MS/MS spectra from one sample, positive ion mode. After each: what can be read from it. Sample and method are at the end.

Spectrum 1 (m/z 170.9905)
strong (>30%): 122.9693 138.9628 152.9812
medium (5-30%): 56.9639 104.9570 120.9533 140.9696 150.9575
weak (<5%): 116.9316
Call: Reads as inorganic or metal-containing ion. Observed at 24.0 min.

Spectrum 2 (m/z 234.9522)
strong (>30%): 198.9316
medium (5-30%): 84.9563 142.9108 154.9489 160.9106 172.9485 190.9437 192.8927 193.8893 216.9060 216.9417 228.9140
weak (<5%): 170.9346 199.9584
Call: Reads as inorganic or metal-containing ion. Observed at 21.7 min.

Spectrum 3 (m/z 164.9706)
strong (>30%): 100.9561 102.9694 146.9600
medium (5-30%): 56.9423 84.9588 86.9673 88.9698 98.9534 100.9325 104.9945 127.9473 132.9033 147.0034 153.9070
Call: Reads as inorganic or metal-containing ion. Observed at 24.7 min.

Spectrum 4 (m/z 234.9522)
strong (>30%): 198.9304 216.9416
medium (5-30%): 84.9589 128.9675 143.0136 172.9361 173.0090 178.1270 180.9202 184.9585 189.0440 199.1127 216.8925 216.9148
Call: Reads as inorganic or metal-containing ion. Observed at 24.0 min.

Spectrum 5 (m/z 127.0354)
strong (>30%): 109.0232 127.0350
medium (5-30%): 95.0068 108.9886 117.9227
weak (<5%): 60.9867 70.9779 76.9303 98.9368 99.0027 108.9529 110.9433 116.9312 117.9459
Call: Reads as magnesium adduct ion (MgC3H7N2O2+). This scan alone may not settle the call. Observed at 23.8 min.

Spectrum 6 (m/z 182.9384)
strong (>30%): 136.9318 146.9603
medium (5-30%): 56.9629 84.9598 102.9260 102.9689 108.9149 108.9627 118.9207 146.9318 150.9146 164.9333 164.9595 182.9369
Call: Reads as inorganic or metal-containing ion. Observed at 22.4 min.

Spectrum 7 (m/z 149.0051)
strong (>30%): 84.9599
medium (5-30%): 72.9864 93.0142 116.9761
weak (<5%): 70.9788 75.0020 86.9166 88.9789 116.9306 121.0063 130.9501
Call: Reads as inorganic or metal-containing ion. Observed at 23.2 min.

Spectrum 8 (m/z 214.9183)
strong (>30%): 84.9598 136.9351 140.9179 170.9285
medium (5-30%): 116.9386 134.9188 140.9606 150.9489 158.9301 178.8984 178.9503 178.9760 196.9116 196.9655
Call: Reads as inorganic or metal-containing ion. Observed at 24.7 min.

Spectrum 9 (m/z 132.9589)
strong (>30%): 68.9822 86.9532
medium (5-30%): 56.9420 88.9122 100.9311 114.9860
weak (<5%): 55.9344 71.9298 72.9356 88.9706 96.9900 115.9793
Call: Reads as inorganic or metal-containing ion. Observed at 23.1 min.

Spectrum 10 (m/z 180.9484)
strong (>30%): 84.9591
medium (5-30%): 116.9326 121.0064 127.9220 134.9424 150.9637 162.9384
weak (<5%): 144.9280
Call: Reads as inorganic or metal-containing ion. Observed at 23.2 min.

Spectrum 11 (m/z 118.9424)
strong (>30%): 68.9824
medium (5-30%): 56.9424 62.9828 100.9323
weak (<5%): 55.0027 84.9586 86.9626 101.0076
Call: Reads as inorganic or metal-containing ion. Observed at 23.2 min.

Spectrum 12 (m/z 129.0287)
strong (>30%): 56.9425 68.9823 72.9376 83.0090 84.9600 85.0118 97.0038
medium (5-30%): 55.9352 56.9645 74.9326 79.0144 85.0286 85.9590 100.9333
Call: Reads as inorganic or metal-containing ion. This scan alone may not settle the call. Observed at 21.7 min.

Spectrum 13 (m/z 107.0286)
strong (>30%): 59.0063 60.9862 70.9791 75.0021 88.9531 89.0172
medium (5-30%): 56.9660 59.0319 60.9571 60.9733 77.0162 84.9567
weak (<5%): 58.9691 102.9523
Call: Mass differences fit H2O to 89.0172, CH4O to 75.0021, C2H6O to 60.9862. Observed at 23.2 min.

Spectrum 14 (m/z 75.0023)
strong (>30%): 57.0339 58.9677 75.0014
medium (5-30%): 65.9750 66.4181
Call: Reads as inorganic or metal-containing ion. Observed at 24.7 min.

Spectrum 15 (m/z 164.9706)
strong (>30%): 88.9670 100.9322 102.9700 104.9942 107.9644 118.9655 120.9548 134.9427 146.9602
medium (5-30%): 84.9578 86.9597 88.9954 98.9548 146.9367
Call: Reads as inorganic or metal-containing ion. This scan alone may not settle the call. Observed at 23.1 min.

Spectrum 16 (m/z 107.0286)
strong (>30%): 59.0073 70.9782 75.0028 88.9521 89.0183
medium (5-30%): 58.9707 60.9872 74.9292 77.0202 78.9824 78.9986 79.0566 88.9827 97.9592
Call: Mass differences fit H2O to 89.0183, CH4O to 75.0028, C2H6O to 60.9872. Observed at 21.7 min.

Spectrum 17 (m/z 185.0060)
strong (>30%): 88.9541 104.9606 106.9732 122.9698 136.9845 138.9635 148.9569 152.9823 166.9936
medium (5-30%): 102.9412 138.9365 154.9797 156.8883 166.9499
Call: Reads as inorganic or metal-containing ion. Observed at 22.5 min.

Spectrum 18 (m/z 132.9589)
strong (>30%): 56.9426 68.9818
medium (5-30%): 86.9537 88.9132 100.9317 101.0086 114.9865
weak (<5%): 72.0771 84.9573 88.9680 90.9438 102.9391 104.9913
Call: Reads as inorganic or metal-containing ion. Observed at 24.6 min.

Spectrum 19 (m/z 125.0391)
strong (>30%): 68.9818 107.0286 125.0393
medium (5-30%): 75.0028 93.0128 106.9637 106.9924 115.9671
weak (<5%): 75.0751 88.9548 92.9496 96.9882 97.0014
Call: Reads as aluminium adduct ion (AlC2H10O4+). Observed at 22.5 min.

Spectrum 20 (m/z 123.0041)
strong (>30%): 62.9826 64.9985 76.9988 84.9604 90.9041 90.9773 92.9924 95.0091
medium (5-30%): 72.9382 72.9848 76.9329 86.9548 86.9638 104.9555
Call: Reads as inorganic or metal-containing ion. Observed at 23.9 min.

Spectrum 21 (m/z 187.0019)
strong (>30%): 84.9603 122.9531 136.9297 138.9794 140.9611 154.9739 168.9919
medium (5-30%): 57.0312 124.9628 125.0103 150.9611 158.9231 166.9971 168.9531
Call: Reads as inorganic or metal-containing ion. Observed at 22.4 min.

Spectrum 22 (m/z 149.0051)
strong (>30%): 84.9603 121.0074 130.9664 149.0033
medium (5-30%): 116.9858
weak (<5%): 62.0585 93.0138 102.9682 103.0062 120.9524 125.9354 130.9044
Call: Reads as inorganic or metal-containing ion. Observed at 21.6 min.

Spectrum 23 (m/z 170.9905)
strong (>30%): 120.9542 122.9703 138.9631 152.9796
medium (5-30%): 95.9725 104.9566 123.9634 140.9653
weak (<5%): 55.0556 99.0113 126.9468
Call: Reads as inorganic or metal-containing ion. Observed at 22.5 min.

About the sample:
Sample origin: Mus musculus
Mass spectrometer: 6545 Q-TOF LC/MS
Preparation in this study: BALF extracted with chloroform-methanol-water (1:3:1); Agilent 6545 Q-TOF, Poroshell 120 SB-C18 reversed-phase column, positive ESI mode, MS1 threshold 1E4, MS2 1E3.
Sample metadata: material: bronchoalveolar lavage fluid; treatment: ARDS, sham treatment; extract: chloroform-methanol-water (1:3:1); latitude and longitude as deposited: 40.00 N, 83.02 W; health: ARDS
Dataset: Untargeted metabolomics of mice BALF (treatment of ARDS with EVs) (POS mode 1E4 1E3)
Tags: BALF, Mouse, ARDS, lung inflammation, Extracellular vesicles
